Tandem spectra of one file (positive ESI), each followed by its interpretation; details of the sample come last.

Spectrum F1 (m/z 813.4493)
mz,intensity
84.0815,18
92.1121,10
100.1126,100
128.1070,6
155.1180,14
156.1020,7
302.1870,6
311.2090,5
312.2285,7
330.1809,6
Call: Small ions: 100.1126 C6H14N+, 84.0815 C5H10N+. Elutes at 13.3 min.

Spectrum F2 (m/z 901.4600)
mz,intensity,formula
70.0659,100,C4H8N+
115.0871,49,C5H11N2O+
165.0659,19,C8H9N2O2+
165.1390,31,C10H17N2+
193.1336,26,C11H17N2O+
195.1492,19,C11H19N2O+
221.1288,19,C12H17N2O2+
227.1178,22,
306.1463,28,
577.2840,28,
Call: Tentative composition C50H61N8O8+. Elutes at 13.3 min.

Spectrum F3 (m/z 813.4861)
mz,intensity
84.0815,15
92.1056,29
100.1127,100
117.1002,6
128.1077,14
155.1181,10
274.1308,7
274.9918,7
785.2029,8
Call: Small ions: 128.1077 C7H14NO+, 100.1127 C6H14N+, 84.0815 C5H10N+. Elutes at 13.3 min.

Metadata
Species: Theonella swinhoei
MS platform: Q Exactive
Preparation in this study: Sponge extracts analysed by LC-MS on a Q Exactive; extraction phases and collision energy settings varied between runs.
Dataset: Theonella swinhoei (white chemotype)
